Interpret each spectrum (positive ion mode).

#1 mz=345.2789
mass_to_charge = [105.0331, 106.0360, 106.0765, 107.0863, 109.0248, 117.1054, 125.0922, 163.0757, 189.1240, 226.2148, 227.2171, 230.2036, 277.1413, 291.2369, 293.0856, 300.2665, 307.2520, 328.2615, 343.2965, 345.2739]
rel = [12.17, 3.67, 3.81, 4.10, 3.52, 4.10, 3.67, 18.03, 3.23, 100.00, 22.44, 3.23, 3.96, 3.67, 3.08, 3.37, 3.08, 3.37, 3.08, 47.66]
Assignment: Likely CCCCCCCCCCCC(=O)NCCN(CCO)CC(=O)O or a close isomer (C18H36N2O4, [M+H]+). Elutes at 4.5 min.
Structure candidates for C18H36N2O4 [M+H]+, most likely first: CCCCCCCCCCCC(=O)NCCN(CCO)CC(=O)O, p=73% | something else, p=27%
Peak assignments: 105.0331: C7H5O+ | 107.0863: C8H11+ | 163.0757: C10H11O2+ loss of C8H26N2O2 | 226.2148: C14H28NO+ loss of C4H9NO3 | 345.2739: C18H37N2O4+ precursor

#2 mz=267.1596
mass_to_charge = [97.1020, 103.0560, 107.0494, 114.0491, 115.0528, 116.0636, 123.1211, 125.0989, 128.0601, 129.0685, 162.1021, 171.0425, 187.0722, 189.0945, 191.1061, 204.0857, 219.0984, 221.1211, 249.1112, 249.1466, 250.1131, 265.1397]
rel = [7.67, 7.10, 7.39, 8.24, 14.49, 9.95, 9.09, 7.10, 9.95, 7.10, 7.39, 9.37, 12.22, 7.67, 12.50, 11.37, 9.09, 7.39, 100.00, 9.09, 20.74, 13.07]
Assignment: Tentative composition C15H23O4+. This scan alone may not settle the call. Elutes at 2.9 min.

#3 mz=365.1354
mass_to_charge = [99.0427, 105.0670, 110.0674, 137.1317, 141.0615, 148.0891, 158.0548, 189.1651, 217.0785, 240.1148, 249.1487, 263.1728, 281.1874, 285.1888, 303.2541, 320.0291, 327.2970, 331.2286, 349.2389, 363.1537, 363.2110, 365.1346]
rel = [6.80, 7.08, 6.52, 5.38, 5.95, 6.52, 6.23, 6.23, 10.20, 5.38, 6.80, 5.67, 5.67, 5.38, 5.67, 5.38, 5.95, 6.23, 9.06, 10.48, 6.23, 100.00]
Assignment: Composition C20H22NaO5+; not identified further. Another ion of the same compound would help confirm this. Elutes at 5.2 min.

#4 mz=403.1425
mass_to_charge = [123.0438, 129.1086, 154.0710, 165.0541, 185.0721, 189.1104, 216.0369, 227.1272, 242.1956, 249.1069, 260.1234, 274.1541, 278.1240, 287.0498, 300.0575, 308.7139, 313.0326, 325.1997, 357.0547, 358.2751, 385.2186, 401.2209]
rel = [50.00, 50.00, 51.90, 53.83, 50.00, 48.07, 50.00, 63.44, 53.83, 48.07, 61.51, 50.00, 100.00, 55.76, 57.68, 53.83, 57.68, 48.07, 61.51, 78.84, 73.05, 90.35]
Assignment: Tentative composition C21H23O8+. This scan alone may not settle the call. Elutes at 4.3 min.

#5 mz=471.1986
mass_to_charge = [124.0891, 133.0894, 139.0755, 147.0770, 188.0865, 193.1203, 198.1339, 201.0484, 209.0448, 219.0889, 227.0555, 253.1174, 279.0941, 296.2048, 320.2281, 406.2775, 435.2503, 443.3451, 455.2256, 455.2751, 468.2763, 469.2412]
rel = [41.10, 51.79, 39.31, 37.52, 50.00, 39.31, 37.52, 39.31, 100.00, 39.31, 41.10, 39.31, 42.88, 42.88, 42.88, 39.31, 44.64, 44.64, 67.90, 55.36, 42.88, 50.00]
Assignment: Tentative composition C21H36KO9+. Another ion of the same compound would help confirm this. Elutes at 4.3 min.

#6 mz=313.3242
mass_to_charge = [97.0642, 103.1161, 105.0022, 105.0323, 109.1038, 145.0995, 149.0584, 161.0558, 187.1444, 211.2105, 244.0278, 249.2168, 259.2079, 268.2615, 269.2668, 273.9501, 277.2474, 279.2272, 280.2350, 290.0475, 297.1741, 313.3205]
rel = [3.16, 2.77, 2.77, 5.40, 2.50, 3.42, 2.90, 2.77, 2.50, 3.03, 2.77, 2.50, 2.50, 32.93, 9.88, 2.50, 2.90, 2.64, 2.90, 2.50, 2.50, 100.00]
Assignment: Tentative composition C19H41N2O+. Elutes at 5.2 min.
Structure candidates for C19H40N2O [M+H]+, most likely first: N-[3-(dimethylamino)propyl]tetradecanamide, CCCCCCCCCCCCCC(=O)NCCCN(C)C, p=25% | something else, p=75%
Peak assignments: 97.0642: C6H9O+ | 268.2615: C17H34NO+ loss of C2H7N | 313.3205: C19H41N2O+ precursor

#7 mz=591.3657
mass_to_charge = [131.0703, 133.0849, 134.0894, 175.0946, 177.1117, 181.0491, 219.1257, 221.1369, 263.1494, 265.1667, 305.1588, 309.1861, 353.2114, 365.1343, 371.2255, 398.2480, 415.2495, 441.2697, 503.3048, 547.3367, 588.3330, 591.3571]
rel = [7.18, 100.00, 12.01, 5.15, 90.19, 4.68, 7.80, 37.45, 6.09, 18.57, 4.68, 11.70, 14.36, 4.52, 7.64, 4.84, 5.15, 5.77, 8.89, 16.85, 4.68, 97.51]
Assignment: Tentatively HO-PEG13-OH, OCCOCCOCCOCCOCCOCCOCCOCCOCCOCCOCCOCCOCCO (C26H54O14, [M+H]+). Likely class: Organooxygen compounds. Elutes at 2.9 min.
Structure candidates for C26H54O14 [M+H]+, most likely first: HO-PEG13-OH, OCCOCCOCCOCCOCCOCCOCCOCCOCCOCCOCCOCCOCCO, p=59% | something else, p=41%
Peak assignments: 131.0703: C6H11O3+ | 133.0849: C6H13O3+ | 175.0946: C8H15O4+ | 177.1117: C8H17O4+ | 181.0491: C9H9O4+ | 221.1369: C10H21O5+ | 263.1494: C12H23O6+ | 305.1588: C14H25O7+ | 353.2114: C16H33O8+ | 371.2255: C16H35O9+ | 415.2495: C18H39O10+ loss of C8H16O4 | 441.2697: C20H41O10+ loss of C6H14O4 | 503.3048: C22H47O12+ loss of C4H8O2 | 591.3571: C26H55O14+ precursor

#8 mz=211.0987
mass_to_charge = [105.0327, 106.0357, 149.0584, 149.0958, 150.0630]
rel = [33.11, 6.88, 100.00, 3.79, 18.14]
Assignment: [M+H]+ of C11H14O4, probably 2-(2-Hydroxyethoxy)ethyl benzoate, O=C(OCCOCCO)c1ccccc1. Likely class: Benzene and substituted derivatives. Elutes at 3.2 min.
Structure candidates for C11H14O4 [M+H]+, most likely first: 2-(2-Hydroxyethoxy)ethyl benzoate, O=C(OCCOCCO)c1ccccc1, p=75% | something else, p=25%
Peak assignments: 105.0327: C7H5O+ benzoyl | 149.0584: C9H9O2+ loss of C2H6O2

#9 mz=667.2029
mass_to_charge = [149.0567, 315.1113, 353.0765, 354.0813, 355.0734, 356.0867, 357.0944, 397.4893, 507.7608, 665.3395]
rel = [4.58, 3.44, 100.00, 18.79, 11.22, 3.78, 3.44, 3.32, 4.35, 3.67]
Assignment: Tentative composition C32H36NaO14+. This scan alone may not settle the call. Elutes at 5.4 min.
Peak assignments: 149.0567: C7H10NaO2+

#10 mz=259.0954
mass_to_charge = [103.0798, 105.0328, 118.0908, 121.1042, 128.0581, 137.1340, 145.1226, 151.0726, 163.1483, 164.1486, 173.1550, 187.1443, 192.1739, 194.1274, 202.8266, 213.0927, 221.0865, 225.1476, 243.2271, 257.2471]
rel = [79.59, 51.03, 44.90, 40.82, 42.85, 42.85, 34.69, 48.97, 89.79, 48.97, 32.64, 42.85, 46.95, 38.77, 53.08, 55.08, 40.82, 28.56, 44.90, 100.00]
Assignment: Tentative composition C13H16NaO4+. Another ion of the same compound would help confirm this. Some main peaks are unassigned, so the spectrum may be mixed. Elutes at 4.2 min.

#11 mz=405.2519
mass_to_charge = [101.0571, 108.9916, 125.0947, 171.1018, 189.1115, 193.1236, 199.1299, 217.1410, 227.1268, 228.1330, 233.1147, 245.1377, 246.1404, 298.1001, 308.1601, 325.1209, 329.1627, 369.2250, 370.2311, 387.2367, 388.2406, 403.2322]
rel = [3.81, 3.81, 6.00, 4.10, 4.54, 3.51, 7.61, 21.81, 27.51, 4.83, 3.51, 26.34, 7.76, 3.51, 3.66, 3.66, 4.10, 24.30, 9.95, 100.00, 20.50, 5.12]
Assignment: Tentative composition C20H37O8+. Elutes at 4.1 min.
Peak assignments: 125.0947: C8H13O+ | 171.1018: C9H15O3+ | 189.1115: C9H17O4+ | 199.1299: C11H19O3+ | 217.1410: C11H21O4+ loss of C9H16O4 | 227.1268: C12H19O4+ loss of C8H18O4 | 245.1377: C12H21O5+ loss of C8H16O3 | 369.2250: C20H33O6+ loss of 2 H2O | 387.2367: C20H35O7+ loss of H2O

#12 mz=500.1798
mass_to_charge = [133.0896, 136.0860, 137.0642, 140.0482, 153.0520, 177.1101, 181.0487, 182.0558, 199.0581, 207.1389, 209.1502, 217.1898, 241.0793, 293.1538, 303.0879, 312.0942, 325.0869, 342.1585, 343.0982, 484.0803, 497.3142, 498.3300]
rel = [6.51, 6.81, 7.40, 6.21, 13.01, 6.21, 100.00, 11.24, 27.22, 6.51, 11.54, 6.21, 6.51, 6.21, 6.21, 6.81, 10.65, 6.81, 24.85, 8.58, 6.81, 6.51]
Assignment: Tentative composition C22H30NO12+. Elutes at 2.9 min.
Structure candidates for C22H26O12 [M+NH4]+, most likely first: 4-Hydroxy-2-methoxyphenol 1-O-(6-O-syringoyl)glucoside, COc1cc(O)ccc1OC1OC(COC(=O)c2cc(OC)c(O)c(OC)c2)C(O)C(O)C1O, p=38% | COc1cc(OC2OC(COC(=O)c3cc(OC)c(O)c(OC)c3)C(O)C(O)C2O)ccc1O, p=6% | something else, p=56%
Peak assignments: 153.0520: C8H9O3+ | 177.1101: C8H17O4+ | 181.0487: C9H9O4+ | 199.0581: C9H11O5+ | 207.1389: C13H19O2+ | 209.1502: C13H21O2+ | 293.1538: C20H21O2+ | 312.0942: C10H18NO10+ loss of C12H12O2 | 325.0869: C15H17O8+ loss of C7H13NO4 | 343.0982: C15H19O9+ loss of C7H11NO3

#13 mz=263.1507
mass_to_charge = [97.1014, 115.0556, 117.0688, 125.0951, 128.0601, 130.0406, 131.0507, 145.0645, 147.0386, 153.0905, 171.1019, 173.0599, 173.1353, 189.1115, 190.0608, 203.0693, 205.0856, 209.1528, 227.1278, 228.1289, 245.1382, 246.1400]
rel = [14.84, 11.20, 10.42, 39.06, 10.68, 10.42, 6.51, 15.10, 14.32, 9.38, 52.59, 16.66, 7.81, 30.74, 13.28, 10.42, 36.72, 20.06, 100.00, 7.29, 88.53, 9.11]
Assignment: A weak lead: MG 9:1;O2, C12H22O6, [M+H]+. Elutes at 3.0 min.
Peak assignments: 97.1014: C7H13+ loss of C5H10O6 | 117.0688: C9H9+ loss of C3H14O6 | 125.0951: C8H13O+ loss of C4H10O5 | 145.0645: C10H9O+ loss of C2H14O5 | 153.0905: C9H13O2+ loss of C3H10O4 | 171.1019: C9H15O3+ loss of C3H8O3 | 189.1115: C9H17O4+ loss of C3H6O2 | 227.1278: C12H19O4+ loss of 2 H2O | 245.1382: C12H21O5+ loss of H2O

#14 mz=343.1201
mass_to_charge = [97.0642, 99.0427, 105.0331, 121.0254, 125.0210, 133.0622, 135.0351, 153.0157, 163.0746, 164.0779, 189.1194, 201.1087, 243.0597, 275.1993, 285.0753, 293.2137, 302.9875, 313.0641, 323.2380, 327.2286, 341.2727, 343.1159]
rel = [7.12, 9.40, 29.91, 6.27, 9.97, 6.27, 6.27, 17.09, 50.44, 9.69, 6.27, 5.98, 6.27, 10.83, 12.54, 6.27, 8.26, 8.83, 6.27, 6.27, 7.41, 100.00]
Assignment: Tentative composition C19H19O6+. This scan alone may not settle the call. Elutes at 4.5 min.

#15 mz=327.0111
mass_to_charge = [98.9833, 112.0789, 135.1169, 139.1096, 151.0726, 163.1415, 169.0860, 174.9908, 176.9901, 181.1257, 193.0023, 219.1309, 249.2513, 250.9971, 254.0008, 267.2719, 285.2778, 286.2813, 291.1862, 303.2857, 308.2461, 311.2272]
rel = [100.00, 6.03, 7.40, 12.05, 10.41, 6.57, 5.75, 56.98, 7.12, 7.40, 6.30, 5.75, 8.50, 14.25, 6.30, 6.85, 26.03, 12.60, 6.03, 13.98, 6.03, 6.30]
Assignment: Tentatively Tris(1-chloro-2-propyl)phosphate, CC(CCl)OP(=O)(OC(C)CCl)OC(C)CCl or a related isomer (C9H18Cl3O4P, [M+H]+). Likely class: Organic phosphoric acids and derivatives. Elutes at 4.9 min.
Structure candidates for C9H18Cl3O4P [M+H]+, most likely first: Tris(1-chloro-2-propyl)phosphate, CC(CCl)OP(=O)(OC(C)CCl)OC(C)CCl, p=20% | Tris(2-chloropropyl) phosphate, CC(Cl)COP(=O)(OCC(C)Cl)OCC(C)Cl, p=8% | bis(1-chloropropan-2-yl) 2-chloropropyl phosphate, CC(Cl)COP(=O)(OC(C)CCl)OC(C)CCl, p=3% | something else, p=69%
Peak assignments: 139.1096: C9H15O+ loss of H4Cl3O3P

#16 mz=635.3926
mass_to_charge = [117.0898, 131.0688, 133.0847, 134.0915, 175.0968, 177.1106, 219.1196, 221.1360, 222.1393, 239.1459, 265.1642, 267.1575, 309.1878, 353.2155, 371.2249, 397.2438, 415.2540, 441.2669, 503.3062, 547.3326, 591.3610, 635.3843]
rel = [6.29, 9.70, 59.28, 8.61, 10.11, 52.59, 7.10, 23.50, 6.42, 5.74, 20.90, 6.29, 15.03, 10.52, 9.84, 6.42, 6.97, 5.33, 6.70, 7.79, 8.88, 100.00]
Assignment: [M+H]+ of C28H58O15, probably HO-PEG14-OH, OCCOCCOCCOCCOCCOCCOCCOCCOCCOCCOCCOCCOCCOCCO. Elutes at 2.9 min.
Structure candidates for C28H58O15 [M+H]+, most likely first: HO-PEG14-OH, OCCOCCOCCOCCOCCOCCOCCOCCOCCOCCOCCOCCOCCOCCO, p=82% | something else, p=18%
Peak assignments: 117.0898: C6H13O2+ | 131.0688: C6H11O3+ | 133.0847: C6H13O3+ | 175.0968: C8H15O4+ | 177.1106: C8H17O4+ | 219.1196: C10H19O5+ | 221.1360: C10H21O5+ | 239.1459: C10H23O6+ | 265.1642: C12H25O6+ | 267.1575: C15H23O4+ | 309.1878: C14H29O7+ | 353.2155: C16H33O8+ | 371.2249: C16H35O9+ | 397.2438: C18H37O9+ | 415.2540: C18H39O10+ | 441.2669: C20H41O10+ loss of C8H18O5 | 503.3062: C22H47O12+ loss of C6H12O3 | 547.3326: C24H51O13+ loss of C4H8O2 | 591.3610: C26H55O14+ loss of C2H4O | 635.3843: C28H59O15+ precursor

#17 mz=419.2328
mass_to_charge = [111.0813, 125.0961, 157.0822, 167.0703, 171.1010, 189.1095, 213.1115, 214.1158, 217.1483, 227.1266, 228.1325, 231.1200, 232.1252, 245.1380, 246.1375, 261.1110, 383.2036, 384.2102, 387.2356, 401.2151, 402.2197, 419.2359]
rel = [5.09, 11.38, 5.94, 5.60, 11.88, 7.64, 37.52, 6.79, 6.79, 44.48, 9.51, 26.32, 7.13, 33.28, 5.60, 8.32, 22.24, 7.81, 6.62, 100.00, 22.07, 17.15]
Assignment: Tentative composition C20H35O9+. Elutes at 4.1 min.
Peak assignments: 111.0813: C7H11O+ | 125.0961: C8H13O+ | 167.0703: C9H11O3+ | 171.1010: C9H15O3+ | 189.1095: C9H17O4+ | 213.1115: C11H17O4+ | 227.1266: C12H19O4+ loss of C8H16O5 | 231.1200: C11H19O5+ loss of C9H16O4 | 245.1380: C12H21O5+ loss of C8H14O4 | 383.2036: C20H31O7+ loss of 2 H2O | 401.2151: C20H33O8+ loss of H2O

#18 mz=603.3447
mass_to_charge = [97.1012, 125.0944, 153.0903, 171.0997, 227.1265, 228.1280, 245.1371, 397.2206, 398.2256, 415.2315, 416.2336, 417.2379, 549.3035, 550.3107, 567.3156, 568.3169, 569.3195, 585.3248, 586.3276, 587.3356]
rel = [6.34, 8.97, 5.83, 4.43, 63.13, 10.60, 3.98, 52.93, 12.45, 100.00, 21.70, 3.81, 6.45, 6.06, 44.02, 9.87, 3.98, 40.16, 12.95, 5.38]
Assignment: Tentative composition C30H51O12+. Elutes at 5.2 min.
Peak assignments: 97.1012: C7H13+ | 125.0944: C8H13O+ | 153.0903: C9H13O2+ | 171.0997: C9H15O3+ | 227.1265: C12H19O4+ | 397.2206: C21H33O7+ | 415.2315: C21H35O8+ loss of C9H16O4 | 549.3035: C30H45O9+ loss of 3 H2O | 567.3156: C30H47O10+ loss of 2 H2O | 585.3248: C30H49O11+ loss of H2O

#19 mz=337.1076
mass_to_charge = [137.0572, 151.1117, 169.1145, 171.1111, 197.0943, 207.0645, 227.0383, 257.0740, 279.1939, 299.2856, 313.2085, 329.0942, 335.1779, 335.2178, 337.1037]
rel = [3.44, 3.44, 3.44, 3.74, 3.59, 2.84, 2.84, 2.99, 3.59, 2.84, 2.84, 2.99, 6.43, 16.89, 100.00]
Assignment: Tentative composition C18H18NaO5+. Another ion of the same compound would help confirm this. Elutes at 5.3 min.

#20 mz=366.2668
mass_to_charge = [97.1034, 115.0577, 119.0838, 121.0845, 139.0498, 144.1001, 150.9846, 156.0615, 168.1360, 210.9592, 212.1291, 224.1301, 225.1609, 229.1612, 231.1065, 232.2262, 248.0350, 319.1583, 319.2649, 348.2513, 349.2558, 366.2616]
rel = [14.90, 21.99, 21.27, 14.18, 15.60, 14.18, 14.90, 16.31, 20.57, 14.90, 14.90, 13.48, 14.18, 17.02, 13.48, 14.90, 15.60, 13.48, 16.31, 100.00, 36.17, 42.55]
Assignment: Tentative composition C21H36NO4+. This scan alone may not settle the call. Elutes at 5.0 min.
Peak assignments: 119.0838: C9H11+ | 121.0845: C5H13O3+ | 144.1001: C7H14NO2+ | 168.1360: C10H18NO+ loss of C11H18O3 | 212.1291: C11H18NO3+ loss of C10H18O | 232.2262: C13H30NO2+ loss of C8H6O2 | 348.2513: C21H34NO3+ loss of H2O | 366.2616: C21H36NO4+ precursor

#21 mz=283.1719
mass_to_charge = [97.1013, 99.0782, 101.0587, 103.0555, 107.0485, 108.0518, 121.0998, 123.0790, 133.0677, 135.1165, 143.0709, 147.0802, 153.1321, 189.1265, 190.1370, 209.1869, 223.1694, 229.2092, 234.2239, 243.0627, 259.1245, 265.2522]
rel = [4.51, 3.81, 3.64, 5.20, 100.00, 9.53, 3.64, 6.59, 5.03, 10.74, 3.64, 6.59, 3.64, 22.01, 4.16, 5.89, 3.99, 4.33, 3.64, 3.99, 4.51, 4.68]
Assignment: Tentative composition C19H23O2+. This scan alone may not settle the call. Elutes at 4.3 min.
Peak assignments: 97.1013: C7H13+ loss of C12H10O2 | 103.0555: C8H7+ loss of C11H16O2 | 107.0485: C7H7O+ loss of C12H16O | 123.0790: C8H11O+ loss of C11H12O | 135.1165: C10H15+ loss of C9H8O2 | 147.0802: C10H11O+ loss of C9H12O | 189.1265: C13H17O+ loss of C6H6O

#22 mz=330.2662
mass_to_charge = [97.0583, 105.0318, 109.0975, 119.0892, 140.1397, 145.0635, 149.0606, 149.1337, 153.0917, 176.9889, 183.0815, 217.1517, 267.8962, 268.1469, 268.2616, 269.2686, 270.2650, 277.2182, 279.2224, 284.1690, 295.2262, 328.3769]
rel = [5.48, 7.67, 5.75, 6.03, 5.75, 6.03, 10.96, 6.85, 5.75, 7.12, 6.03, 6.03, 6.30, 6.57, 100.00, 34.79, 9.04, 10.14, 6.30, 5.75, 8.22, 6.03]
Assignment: Tentative composition C18H36NO4+. This scan alone may not settle the call. Elutes at 5.2 min.
Peak assignments: 105.0318: C7H5O+ | 145.0635: C10H9O+ loss of C8H27NO3 | 149.0606: C9H9O2+ loss of C9H27NO2 | 153.0917: C9H13O2+ loss of C9H23NO2 | 268.2616: C17H34NO+ loss of CH2O3 | 295.2262: C18H31O3+ loss of H2O + NH3

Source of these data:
Sample origin: Homo sapiens
MS platform: maXis
Sample metadata: material: skin swab
Data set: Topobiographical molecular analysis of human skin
